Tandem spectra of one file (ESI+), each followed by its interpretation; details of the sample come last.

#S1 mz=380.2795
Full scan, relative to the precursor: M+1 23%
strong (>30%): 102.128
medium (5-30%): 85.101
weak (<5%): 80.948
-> Tentative composition C22H38NO4+. Confidence 0.82. It comes off at 7.8 min. CE 30.

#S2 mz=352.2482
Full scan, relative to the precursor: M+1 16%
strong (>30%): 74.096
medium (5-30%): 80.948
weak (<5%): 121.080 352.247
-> Tentative composition C20H34NO4+. Confidence 0.50. It comes off at 7.8 min. CE 30.

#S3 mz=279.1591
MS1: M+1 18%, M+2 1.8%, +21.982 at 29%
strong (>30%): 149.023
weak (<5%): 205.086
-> [M+H]+ of C16H22O4; a weak lead is Dibutyl phthalate, CCCCOC(=O)c1ccccc1C(=O)OCCCC or something close to it. Class: Benzene and substituted derivatives. Confidence 0.57. It comes off at 7.8 min. CE 30.
Chance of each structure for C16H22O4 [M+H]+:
- 0.44 Dibutyl phthalate, CCCCOC(=O)c1ccccc1C(=O)OCCCC
- 0.06 Diisobutyl phthalate, CC(C)COC(=O)c1ccccc1C(=O)OCC(C)C
- 0.05 Octyl hydrogen phthalate, CCCCCCCCOC(=O)c1ccccc1C(=O)O
- 0.45 something else

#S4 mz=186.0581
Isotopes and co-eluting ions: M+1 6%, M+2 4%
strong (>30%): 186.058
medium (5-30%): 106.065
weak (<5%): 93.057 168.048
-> Tentative composition C8H12NO2S+. This spectrum alone may not be enough to confirm it. Confidence 0.82. It comes off at 7.8 min. CE 30.

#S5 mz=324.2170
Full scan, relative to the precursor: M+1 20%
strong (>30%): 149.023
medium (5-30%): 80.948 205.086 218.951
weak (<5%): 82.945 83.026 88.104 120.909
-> Composition C18H30NO4+; not identified further. This scan alone may not settle the call. Confidence 0.98. It comes off at 7.8 min. CE 30.

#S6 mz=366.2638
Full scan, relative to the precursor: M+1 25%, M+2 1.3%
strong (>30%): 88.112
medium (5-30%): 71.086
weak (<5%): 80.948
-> Tentative composition C21H36NO4+. Confidence 0.74. It comes off at 7.8 min. CE 30.

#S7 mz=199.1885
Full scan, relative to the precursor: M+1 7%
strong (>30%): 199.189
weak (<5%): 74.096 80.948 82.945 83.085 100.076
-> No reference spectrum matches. Formula: undetermined. Small ions: 74.096 C4H12N+. It comes off at 7.8 min. CE 30.

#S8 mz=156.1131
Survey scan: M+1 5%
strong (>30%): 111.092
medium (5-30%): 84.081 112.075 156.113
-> C7H14N3O+; most likely C7H13N3O as [M+H]+. No structure assigned. Class: Carboxylic acids and derivatives. Confidence 0.71. It comes off at 7.8 min. CE 30.

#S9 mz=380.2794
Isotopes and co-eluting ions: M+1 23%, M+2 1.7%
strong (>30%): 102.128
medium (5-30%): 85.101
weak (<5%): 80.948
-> Tentative composition C22H38NO4+. Confidence 0.82. It comes off at 7.9 min. CE 30.

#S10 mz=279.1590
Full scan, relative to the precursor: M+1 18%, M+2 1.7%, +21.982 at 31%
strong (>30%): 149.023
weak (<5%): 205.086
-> [M+H]+ of C16H22O4; a weak lead is Dibutyl phthalate, CCCCOC(=O)c1ccccc1C(=O)OCCCC or something close to it. Confidence 0.59. It comes off at 7.9 min. CE 30.
Chance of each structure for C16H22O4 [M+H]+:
- 0.44 Dibutyl phthalate, CCCCOC(=O)c1ccccc1C(=O)OCCCC
- 0.06 Diisobutyl phthalate, CC(C)COC(=O)c1ccccc1C(=O)OCC(C)C
- 0.05 Octyl hydrogen phthalate, CCCCCCCCOC(=O)c1ccccc1C(=O)O
- 0.45 something else

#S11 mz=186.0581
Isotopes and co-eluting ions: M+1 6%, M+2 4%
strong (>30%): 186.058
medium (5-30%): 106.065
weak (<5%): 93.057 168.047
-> Tentative composition C8H12NO2S+. This spectrum alone may not be enough to confirm it. Confidence 0.77. It comes off at 7.9 min. CE 30.

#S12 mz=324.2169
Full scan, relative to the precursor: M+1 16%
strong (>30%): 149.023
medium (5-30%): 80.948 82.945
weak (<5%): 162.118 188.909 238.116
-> Tentative composition C18H30NO4+. Class: Benzene and substituted derivatives. Confidence 0.86. It comes off at 7.9 min. CE 30.

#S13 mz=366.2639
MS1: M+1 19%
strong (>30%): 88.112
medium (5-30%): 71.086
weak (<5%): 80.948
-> Tentative composition C21H36NO4+. Confidence 0.74. It comes off at 7.9 min. CE 30.

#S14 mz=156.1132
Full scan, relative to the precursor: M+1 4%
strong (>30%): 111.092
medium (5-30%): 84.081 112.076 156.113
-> C7H14N3O+; most likely C7H13N3O as [M+H]+. No structure assigned. Class: Carboxylic acids and derivatives. Confidence 0.71. It comes off at 7.9 min. CE 30.

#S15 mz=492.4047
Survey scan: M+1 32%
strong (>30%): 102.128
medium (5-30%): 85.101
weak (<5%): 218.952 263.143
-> Tentative composition C30H54NO4+. Confidence 0.66. It comes off at 7.9 min. CE 30.

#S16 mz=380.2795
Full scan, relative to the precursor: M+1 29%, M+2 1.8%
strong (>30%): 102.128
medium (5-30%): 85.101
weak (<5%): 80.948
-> Tentative composition C22H38NO4+. Confidence 0.82. It comes off at 7.9 min. CE 30.

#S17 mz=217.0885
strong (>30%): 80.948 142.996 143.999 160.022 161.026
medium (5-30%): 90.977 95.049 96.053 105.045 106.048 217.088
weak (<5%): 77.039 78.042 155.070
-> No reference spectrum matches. Formula: undetermined. Neutral losses: C4H8 to 161.026. Small ions: 95.049 C6H7O+. It comes off at 7.9 min. CE 30.

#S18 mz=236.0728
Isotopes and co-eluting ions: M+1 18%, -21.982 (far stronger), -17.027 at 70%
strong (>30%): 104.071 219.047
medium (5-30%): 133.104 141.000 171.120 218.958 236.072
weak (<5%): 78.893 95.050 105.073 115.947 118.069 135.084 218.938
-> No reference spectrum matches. Formula: undetermined. Neutral losses: NH3 to 219.047. Small ions: 104.071 C4H10NO2+. It comes off at 7.9 min. CE 30.

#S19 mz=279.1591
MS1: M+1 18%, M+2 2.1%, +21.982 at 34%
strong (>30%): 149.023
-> C16H23O4+; most likely C16H22O4 as [M+H]+. No structure assigned. Confidence 0.77. It comes off at 7.9 min. CE 30.
Chance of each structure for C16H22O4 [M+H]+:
- 0.44 Dibutyl phthalate, CCCCOC(=O)c1ccccc1C(=O)OCCCC
- 0.05 Diisobutyl phthalate, CC(C)COC(=O)c1ccccc1C(=O)OCC(C)C
- 0.05 Octyl hydrogen phthalate, CCCCCCCCOC(=O)c1ccccc1C(=O)O
- 0.46 something else

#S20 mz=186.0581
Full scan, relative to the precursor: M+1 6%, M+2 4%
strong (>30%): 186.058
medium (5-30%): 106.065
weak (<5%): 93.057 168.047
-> Tentative composition C8H12NO2S+. This spectrum alone may not be enough to confirm it. Confidence 0.82. It comes off at 7.9 min. CE 30.

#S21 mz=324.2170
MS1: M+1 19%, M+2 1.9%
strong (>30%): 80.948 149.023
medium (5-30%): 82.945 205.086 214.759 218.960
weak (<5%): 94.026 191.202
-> C18H30NO4+; most likely C18H26O4 as [M+NH4]+. No structure assigned. Class: Benzene and substituted derivatives. Confidence 0.95. It comes off at 7.9 min. CE 30.
Chance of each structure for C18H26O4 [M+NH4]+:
- 0.12 1-O-butyl 2-O-hexyl benzene-1,2-dicarboxylate, CCCCCCOC(=O)c1ccccc1C(=O)OCCCC
- 0.88 something else

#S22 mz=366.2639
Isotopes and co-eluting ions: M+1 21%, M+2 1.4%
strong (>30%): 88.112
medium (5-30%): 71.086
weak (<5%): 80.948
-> Tentative composition C21H36NO4+. Confidence 0.74. It comes off at 7.9 min. CE 30.

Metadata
Sample origin: Homo sapiens
Mass spectrometer: Thermo Q Exactive HF hybrid Orbitrap
Sample: time: 12 days; treatment: fatty acid supplementation; mass range: lowmz; genotype: HADHA mutant; material: iPSC-derived cardiomyocytes; method: reversed phase C18, positive mode
Study: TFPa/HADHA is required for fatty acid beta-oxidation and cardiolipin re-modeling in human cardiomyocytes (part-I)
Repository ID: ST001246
